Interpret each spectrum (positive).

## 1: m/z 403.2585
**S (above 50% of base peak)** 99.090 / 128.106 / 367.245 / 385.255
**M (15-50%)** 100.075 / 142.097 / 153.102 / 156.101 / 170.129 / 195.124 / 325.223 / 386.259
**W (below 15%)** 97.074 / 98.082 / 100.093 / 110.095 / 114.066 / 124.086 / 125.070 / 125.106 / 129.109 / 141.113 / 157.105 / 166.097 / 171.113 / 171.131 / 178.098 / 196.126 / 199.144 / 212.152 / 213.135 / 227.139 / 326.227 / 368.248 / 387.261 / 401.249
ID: Ion formula probably C17H35N6O5+. Another ion of the same compound would help confirm this. (p = 0.67). Retention time: 130 s.

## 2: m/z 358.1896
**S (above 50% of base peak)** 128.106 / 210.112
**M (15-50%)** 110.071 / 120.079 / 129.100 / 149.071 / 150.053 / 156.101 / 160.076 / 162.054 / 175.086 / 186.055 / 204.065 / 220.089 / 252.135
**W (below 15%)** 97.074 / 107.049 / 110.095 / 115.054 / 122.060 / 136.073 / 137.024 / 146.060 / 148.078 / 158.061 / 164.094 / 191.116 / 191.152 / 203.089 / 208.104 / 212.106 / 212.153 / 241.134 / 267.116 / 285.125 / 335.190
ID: Formula: undetermined. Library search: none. Retention time: 208 s.

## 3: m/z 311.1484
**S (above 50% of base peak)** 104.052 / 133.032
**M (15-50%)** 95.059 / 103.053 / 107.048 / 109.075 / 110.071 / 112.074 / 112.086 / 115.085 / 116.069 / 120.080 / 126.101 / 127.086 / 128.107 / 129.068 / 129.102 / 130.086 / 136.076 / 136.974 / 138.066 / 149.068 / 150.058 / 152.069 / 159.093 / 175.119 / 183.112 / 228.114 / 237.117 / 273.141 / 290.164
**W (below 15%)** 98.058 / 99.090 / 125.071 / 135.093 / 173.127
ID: Fragments with one fitting formula: 116.069 C5H10NO2+, 115.085 C5H11N2O+, 99.090 C5H11N2+. Formula: undetermined. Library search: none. Retention time: 212 s.

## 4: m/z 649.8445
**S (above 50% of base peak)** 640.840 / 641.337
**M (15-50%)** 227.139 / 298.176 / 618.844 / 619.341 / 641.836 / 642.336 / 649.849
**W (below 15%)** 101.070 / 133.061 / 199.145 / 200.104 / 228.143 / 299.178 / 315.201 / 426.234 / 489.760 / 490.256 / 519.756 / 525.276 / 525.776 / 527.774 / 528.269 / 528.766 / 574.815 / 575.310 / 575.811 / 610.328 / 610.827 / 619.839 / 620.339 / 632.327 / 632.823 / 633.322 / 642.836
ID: Precursor loses CH2O to 619.839. Fragments with one fitting formula: 101.070 C4H9N2O+. Formula: undetermined. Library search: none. Retention time: 229 s.

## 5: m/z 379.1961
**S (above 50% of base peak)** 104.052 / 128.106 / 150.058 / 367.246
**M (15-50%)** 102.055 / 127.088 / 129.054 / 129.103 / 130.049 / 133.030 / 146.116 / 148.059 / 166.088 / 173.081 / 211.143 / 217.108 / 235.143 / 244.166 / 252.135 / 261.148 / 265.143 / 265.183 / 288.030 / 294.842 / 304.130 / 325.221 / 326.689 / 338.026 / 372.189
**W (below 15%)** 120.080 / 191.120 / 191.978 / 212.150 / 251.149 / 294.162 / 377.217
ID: Ion formula probably C16H28N4NaO5+. Another ion of the same compound would help confirm this. (p = 0.67). Retention time: 232 s.

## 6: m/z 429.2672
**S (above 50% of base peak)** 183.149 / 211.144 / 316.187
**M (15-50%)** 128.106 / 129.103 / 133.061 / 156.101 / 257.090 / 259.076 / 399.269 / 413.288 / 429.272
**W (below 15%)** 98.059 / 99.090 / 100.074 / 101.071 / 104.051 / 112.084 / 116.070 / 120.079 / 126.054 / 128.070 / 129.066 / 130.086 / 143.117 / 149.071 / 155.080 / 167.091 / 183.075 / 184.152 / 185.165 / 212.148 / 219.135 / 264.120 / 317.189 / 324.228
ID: Fragments with one fitting formula: 116.070 C5H10NO2+, 101.071 C4H9N2O+, 99.090 C5H11N2+. Formula: undetermined. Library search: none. Retention time: 235 s.

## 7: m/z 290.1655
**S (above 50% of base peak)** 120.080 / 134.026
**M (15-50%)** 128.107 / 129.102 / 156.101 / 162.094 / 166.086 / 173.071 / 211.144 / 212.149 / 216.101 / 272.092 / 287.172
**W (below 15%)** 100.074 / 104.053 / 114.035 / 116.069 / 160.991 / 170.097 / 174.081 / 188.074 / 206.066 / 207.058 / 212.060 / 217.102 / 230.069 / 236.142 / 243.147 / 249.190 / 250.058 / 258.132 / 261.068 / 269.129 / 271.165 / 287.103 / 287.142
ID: Formula: undetermined. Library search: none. Retention time: 236 s.

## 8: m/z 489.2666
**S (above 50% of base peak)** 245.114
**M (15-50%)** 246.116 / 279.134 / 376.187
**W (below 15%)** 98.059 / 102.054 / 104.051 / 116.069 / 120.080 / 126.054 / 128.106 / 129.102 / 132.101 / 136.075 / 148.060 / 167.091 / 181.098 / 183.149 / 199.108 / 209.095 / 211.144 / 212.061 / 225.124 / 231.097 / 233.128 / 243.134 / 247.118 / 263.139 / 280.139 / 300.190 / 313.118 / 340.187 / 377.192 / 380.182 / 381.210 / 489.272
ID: C25H37N4O6+; most likely C25H36N4O6 as [M+H]+. No structure assigned. Class: Polypeptides. This scan alone may not settle the call. (p = 0.82). Retention time: 254 s.
Candidates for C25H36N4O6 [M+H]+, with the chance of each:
  CC(C)CC(N)C(=O)N1CCCC1C(=O)N1CCCC1C(=O)NC(Cc1ccc(O)cc1)C(=O)O (in silico) 7%
  CCC(C)C(N)C(=O)N1CCCC1C(=O)N1CCCC1C(=O)NC(Cc1ccc(O)cc1)C(=O)O (in silico) 7%
  something else 86%

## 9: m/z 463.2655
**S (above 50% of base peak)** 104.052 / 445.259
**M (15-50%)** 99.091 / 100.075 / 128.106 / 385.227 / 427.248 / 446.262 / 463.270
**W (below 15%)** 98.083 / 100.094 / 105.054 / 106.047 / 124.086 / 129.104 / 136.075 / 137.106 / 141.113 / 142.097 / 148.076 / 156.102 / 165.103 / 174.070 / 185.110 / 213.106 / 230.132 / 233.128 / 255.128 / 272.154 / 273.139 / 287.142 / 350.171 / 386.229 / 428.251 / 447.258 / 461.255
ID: Precursor loses H2O to 445.259, 2 H2O to 427.248. Fragments with one fitting formula: 99.091 C5H11N2+. Candidate ion formulas, none certain: C19H39N6O5S+ 0.09. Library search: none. Retention time: 255 s.

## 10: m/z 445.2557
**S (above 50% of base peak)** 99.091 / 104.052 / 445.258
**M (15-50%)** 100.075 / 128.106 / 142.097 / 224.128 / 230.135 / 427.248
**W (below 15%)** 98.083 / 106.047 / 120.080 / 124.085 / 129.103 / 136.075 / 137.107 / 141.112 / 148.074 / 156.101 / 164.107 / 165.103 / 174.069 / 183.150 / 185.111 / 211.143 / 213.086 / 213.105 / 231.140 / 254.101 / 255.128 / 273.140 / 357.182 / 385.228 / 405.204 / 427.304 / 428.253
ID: Precursor loses H2O to 427.248. Fragments with one fitting formula: 137.107 C8H13N2+, 129.103 C6H13N2O+, 99.091 C5H11N2+. Formula: undetermined. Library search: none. Retention time: 257 s.

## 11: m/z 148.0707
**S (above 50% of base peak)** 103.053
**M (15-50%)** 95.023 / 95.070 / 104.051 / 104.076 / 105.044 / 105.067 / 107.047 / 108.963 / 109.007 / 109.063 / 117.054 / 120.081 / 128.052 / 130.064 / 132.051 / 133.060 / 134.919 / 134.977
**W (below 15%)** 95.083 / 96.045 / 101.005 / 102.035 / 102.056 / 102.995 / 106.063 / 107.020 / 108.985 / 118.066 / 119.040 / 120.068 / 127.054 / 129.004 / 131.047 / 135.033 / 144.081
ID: Fragments with one fitting formula: 102.056 C4H8NO2+. Formula: undetermined. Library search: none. Retention time: 259 s.

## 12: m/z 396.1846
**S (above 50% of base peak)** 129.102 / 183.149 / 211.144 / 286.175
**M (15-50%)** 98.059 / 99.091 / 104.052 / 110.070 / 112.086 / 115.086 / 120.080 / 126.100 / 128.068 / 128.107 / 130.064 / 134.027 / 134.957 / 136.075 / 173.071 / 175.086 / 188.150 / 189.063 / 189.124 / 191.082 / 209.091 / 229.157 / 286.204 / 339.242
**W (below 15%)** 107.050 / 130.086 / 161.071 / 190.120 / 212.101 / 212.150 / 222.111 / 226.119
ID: Fragments with one fitting formula: 115.086 C5H11N2O+, 99.091 C5H11N2+. Formula: undetermined. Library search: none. Retention time: 259 s.

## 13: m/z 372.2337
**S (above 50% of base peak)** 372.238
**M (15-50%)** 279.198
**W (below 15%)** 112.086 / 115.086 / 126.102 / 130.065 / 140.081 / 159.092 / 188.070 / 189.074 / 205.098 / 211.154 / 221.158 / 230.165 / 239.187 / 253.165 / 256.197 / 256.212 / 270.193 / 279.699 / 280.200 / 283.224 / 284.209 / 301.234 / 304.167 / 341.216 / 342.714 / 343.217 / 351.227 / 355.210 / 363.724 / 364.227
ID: Formula: undetermined. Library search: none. Retention time: 265 s.

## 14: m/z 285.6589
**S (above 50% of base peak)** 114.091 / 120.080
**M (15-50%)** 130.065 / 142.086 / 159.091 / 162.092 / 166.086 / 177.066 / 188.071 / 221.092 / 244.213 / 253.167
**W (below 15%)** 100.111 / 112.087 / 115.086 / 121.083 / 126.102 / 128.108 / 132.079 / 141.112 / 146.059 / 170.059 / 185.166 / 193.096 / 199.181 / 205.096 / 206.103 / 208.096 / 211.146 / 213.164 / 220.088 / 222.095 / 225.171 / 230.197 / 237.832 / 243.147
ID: Formula: undetermined. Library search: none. Retention time: 273 s.

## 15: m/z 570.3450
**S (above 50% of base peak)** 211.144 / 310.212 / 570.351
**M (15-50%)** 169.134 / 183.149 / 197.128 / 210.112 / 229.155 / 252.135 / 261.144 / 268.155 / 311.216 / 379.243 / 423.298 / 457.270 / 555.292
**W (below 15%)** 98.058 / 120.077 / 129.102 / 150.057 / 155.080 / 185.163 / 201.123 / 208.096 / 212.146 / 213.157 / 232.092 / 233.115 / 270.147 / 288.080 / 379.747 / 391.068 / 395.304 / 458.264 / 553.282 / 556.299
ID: C27H48N5O8+; most likely C27H47N5O8 as [M+H]+. No structure assigned. This scan alone may not settle the call. (p = 0.85). Retention time: 305 s.

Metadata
Organism or sample type: Photorhabdus or Xenorhabdus
Acquired on: impact
Preparation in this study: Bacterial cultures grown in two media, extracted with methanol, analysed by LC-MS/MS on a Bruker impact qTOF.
Material: bacterial culture extract
Method: Bruker impact qTOF LC-MS/MS
Extract: methanol
Study: PhotoXeno Thai screen
